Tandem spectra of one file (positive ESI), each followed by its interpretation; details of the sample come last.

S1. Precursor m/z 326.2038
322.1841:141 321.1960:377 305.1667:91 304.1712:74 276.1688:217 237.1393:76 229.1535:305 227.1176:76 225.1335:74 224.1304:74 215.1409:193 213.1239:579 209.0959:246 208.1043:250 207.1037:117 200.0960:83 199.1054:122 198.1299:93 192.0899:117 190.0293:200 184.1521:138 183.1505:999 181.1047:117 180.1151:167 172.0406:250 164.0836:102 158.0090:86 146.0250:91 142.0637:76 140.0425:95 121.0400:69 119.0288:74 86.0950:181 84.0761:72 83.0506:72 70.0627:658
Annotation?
Best ion formula, uncertain: C11H28N5O6+. Possibly formed in the source. Estimated probability 0.78. It comes off at 2.1 min.
Peak assignments: 83.0506 C5H7O+; 86.0950 C5H12N+; 121.0400 C6H5N2O+; 180.1151 C9H14N3O+; 183.1505 C10H19N2O+; 208.1043 C5H14N5O4+; 213.1239 C10H17N2O3+; 215.1409 C10H19N2O3+; 276.1688 C10H22N5O4+ (loss of CH6O2)

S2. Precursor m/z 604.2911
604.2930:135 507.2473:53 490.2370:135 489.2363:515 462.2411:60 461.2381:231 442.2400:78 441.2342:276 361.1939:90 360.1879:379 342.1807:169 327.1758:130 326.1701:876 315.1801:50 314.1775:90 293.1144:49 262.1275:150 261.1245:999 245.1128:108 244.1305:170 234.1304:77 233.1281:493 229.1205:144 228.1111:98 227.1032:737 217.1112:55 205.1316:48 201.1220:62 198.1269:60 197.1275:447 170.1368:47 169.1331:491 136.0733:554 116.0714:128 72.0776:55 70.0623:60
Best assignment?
[M+H]+ of C29H41N5O9; probably beta-casochemotide-1, CC(C)C(NC(=O)C1CCCN1C(=O)C(N)Cc1ccc(O)cc1)C(=O)NC(CCC(=O)O)C(=O)N1CCCC1C(=O)O or a near isomer. Class: Polypeptides. Estimated probability 0.71. It comes off at 2.2 min.
Possible structures for C29H41N5O9 [M+H]+ (probability): beta-casochemotide-1, CC(C)C(NC(=O)C1CCCN1C(=O)C(N)Cc1ccc(O)cc1)C(=O)NC(CCC(=O)O)C(=O)N1CCCC1C(=O)O 71%; not listed 29%
Peak assignments: 116.0714 C5H10NO2+; 169.1331 C9H17N2O+; 197.1275 C10H17N2O2+; 198.1269 C14H16N+; 227.1032 C10H15N2O4+; 233.1281 C13H17N2O2+; 245.1128 C10H17N2O5+; 489.2363 C24H33N4O7+; 507.2473 C24H35N4O8+ (loss of C5H7NO); 604.2930 precursor

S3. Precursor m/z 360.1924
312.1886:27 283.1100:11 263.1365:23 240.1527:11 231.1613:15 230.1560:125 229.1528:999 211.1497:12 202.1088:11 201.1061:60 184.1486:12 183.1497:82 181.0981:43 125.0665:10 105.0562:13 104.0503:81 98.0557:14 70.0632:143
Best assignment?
C16H30N3O4S+; most likely C16H29N3O4S as [M+H]+. No structure assigned. Estimated probability 0.91. It comes off at 2.3 min.
Possible structures for C16H29N3O4S [M+H]+ (probability): Met-Pro-Ile, CCC(C)C(NC(=O)C1CCCN1C(=O)C(N)CCSC)C(=O)O 26%; Met-Pro-Leu, CSCCC(N)C(=O)N1CCCC1C(=O)NC(CC(C)C)C(=O)O 21%; not listed 53%
Peak assignments: 70.0632 C4H8N+; 104.0503 C7H6N+; 181.0981 C9H13N2O2+; 183.1497 C10H19N2O+; 201.1061 C9H17N2OS+; 229.1528 C11H21N2O3+

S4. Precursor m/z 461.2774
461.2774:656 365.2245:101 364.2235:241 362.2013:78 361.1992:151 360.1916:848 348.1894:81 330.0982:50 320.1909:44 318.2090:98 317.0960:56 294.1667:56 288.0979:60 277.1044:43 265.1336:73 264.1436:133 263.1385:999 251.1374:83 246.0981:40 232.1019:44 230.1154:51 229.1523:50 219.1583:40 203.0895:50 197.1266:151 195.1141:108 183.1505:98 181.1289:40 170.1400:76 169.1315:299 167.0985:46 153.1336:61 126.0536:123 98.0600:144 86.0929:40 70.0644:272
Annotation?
C22H38N4NaO5+; most likely C22H38N4O5 as [M+Na]+. No structure assigned. This ion alone may not settle the call. Estimated probability 0.73. It comes off at 2.6 min.
Peak assignments: 70.0644 C4H8N+; 98.0600 C5H8NO+; 183.1505 C10H19N2O+; 288.0979 C12H15N3NaO4+; 318.2090 C19H28NO3+; 320.1909 C15H27N3NaO3+; 362.2013 C17H29N3NaO4+ (loss of C5H9NO); 461.2774 precursor

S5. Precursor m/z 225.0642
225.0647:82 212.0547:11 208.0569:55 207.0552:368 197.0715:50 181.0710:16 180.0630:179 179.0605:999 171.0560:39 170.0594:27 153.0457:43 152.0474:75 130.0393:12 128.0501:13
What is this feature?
Tentatively phenazine-1-carboxylic acid, O=C(O)c1cccc2nc3ccccc3nc12 (C13H8N2O2, [M+H]+). This scan alone may not settle the call. Estimated probability 0.51. It comes off at 3.4 min.
Possible structures for C13H8N2O2 [M+H]+ (probability): phenazine-1-carboxylic acid, O=C(O)c1cccc2nc3ccccc3nc12 51%; not listed 49%
Peak assignments: 179.0605 C12H7N2+ (loss of CH2O2); 197.0715 C12H9N2O+ (loss of CO); 207.0552 C13H7N2O+ (loss of H2O); 225.0647 precursor

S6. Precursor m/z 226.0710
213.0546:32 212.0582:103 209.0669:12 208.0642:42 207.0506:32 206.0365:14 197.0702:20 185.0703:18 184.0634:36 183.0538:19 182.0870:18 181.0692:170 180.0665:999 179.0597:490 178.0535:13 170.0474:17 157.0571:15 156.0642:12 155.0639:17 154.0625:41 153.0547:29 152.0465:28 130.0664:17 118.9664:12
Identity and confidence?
[M+H]+ of C13H8N2O2, probably phenazine-1-carboxylic acid, O=C(O)c1cccc2nc3ccccc3nc12. Class: Diazanaphthalenes. The selected precursor is its M+1 isotope peak. Estimated probability 0.86. It comes off at 3.7 min.

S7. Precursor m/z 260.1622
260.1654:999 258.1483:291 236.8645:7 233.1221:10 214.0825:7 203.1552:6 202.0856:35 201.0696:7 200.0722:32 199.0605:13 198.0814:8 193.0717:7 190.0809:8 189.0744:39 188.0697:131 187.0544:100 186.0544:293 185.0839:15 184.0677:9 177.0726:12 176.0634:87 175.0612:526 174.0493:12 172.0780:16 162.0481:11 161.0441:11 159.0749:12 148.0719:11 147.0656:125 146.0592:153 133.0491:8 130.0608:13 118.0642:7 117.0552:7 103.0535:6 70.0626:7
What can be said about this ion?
C16H22NO2+; most likely C16H21NO2 as [M+H]+. No structure assigned. It comes off at 4.3 min.

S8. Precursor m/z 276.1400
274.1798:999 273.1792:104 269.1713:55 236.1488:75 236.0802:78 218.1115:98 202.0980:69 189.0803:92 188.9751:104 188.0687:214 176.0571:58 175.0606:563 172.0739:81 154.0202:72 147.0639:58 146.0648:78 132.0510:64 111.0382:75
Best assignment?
Probably not a sample metabolite as such: calcium adduct ion, CaC12H27NOCl+. Estimated probability 0.61. It comes off at 4.8 min.

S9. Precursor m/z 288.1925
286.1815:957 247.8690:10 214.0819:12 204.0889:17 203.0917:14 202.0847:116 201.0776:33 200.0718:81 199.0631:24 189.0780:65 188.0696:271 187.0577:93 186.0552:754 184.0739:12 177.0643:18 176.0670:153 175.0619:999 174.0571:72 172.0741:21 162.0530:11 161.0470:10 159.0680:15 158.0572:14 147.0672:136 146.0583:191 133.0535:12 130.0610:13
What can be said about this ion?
Best ion formula, uncertain: C18H26NO2+. It comes off at 4.9 min.

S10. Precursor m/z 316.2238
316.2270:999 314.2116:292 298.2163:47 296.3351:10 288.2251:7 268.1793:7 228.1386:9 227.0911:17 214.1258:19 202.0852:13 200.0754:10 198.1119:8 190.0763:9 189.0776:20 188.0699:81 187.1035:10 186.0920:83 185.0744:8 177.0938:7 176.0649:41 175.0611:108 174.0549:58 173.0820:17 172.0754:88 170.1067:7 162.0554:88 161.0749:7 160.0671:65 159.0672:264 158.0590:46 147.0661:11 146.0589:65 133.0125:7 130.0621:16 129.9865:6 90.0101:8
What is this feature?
C20H30NO2+; most likely C20H29NO2 as [M+H]+. No structure assigned. Class: Quinolines and derivatives. Estimated probability 0.97. It comes off at 5.0 min.
Possible structures for C20H29NO2 [M+H]+ (probability): 1-hydroxy-2-undecylquinolin-4-one, CCCCCCCCCCCc1cc(=O)c2ccccc2n1O 50%; 3-hydroxy-2-undecyl-1H-quinolin-4-one, CCCCCCCCCCCc1[nH]c2ccccc2c(=O)c1O 7%; 2-decyl-1-hydroxy-3-methylquinolin-4-one, CCCCCCCCCCc1c(C)c(=O)c2ccccc2n1O 4%; not listed 39%
Peak assignments: 146.0589 C9H8NO+; 158.0590 C10H8NO+; 162.0554 C9H8NO2+; 172.0754 C11H10NO+; 174.0549 C10H8NO2+; 186.0920 C12H12NO+; 188.0699 C11H10NO2+; 202.0852 C12H12NO2+; 298.2163 C20H28NO+ (loss of H2O); 316.2270 precursor

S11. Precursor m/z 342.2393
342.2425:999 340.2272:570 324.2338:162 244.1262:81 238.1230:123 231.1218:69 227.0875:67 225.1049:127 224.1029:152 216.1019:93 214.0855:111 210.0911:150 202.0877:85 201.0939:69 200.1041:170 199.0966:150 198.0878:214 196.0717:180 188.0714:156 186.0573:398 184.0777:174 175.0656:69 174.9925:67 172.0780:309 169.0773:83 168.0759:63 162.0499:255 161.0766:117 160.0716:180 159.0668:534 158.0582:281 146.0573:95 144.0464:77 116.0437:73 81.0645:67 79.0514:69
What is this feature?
C22H32NO2+; most likely C22H31NO2 as [M+H]+. No structure assigned. It comes off at 5.1 min.

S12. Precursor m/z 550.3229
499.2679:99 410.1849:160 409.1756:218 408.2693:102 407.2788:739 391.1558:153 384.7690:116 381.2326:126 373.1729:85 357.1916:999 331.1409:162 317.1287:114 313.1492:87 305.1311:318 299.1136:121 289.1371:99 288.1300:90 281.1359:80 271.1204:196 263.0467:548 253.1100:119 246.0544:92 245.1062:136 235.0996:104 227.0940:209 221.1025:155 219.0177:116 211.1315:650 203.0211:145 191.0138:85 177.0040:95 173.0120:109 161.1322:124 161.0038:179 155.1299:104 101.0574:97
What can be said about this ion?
Best ion formula, uncertain: C26H48NO11+. The call may need more than this one scan. Estimated probability 0.68. It comes off at 5.6 min.
Peak assignments: 161.1322 C12H17+; 177.0040 C5H5O7+; 211.1315 C12H19O3+; 221.1025 C9H17O6+; 281.1359 C15H21O5+; 288.1300 C9H22NO9+; 299.1136 C14H19O7+; 313.1492 C12H25O9+; 331.1409 C15H23O8+; 357.1916 C18H29O7+; 391.1558 C17H27O10+; 407.2788 C24H39O5+

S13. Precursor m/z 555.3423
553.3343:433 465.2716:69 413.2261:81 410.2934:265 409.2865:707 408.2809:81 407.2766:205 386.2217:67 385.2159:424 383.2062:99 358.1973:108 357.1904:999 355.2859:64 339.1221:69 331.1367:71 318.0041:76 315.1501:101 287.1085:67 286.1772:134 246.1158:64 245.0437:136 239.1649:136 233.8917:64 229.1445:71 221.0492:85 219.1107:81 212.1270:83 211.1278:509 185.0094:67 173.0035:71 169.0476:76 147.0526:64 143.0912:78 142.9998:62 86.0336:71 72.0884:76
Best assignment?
C28H50NaO9+; most likely C28H50O9 as [M+Na]+. No structure assigned. Class: Fatty Acyls. The selected precursor is its M+2 isotope peak. Estimated probability 0.84. It comes off at 5.6 min.

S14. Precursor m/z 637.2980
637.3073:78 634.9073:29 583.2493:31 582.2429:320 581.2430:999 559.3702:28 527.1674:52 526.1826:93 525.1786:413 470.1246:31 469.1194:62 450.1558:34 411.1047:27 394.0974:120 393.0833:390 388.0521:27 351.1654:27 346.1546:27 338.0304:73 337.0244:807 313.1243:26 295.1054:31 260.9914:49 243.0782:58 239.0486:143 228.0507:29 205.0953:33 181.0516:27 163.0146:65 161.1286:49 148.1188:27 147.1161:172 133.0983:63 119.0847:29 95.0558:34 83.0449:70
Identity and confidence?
Best ion formula, uncertain: C33H51O8P2+. Estimated probability 0.58. It comes off at 6.3 min.
Possible structures for C33H50O8P2 [M+H]+ (probability): CC(C)(C)c1ccc(OP2(=O)OCC3(CO2)COP(=O)(Oc2ccc(C(C)(C)C)cc2C(C)(C)C)OC3)c(C(C)(C)C)c1 47%; not listed 53%
Peak assignments: 147.1161 C11H15+; 163.0146 C5H8O4P+; 260.9914 C5H11O8P2+; 393.0833 C15H23O8P2+; 469.1194 C21H27O8P2+; 525.1786 C25H35O8P2+; 581.2430 C29H43O8P2+ (loss of C4H8); 637.3073 precursor

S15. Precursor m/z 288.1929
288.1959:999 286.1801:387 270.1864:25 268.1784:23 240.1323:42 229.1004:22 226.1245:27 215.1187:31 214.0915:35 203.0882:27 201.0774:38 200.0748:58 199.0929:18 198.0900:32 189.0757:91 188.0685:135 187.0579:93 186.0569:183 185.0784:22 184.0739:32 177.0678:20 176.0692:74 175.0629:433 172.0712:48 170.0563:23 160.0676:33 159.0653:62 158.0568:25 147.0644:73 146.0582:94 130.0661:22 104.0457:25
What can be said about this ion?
Composition C18H26NO2+; not identified further. It comes off at 6.5 min.

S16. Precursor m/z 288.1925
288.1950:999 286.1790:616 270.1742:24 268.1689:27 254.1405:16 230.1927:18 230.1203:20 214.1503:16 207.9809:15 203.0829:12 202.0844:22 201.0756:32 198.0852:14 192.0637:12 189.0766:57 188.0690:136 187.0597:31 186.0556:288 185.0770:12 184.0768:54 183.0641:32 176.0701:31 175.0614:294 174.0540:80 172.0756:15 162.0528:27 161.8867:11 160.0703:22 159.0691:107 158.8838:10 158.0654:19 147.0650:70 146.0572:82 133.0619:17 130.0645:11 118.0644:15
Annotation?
Best ion formula, uncertain: C18H26NO2+. It comes off at 7.2 min.

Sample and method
Species: Pseudomonas aeruginosa
Instrument: microTOF LC
Study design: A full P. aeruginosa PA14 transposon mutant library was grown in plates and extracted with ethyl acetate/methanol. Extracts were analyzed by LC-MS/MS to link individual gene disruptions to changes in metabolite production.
Strain: PA14
Extract: ethyl acetate/methanol
Genotype: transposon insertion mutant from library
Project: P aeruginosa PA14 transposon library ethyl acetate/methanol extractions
Keywords: proteomics
Repository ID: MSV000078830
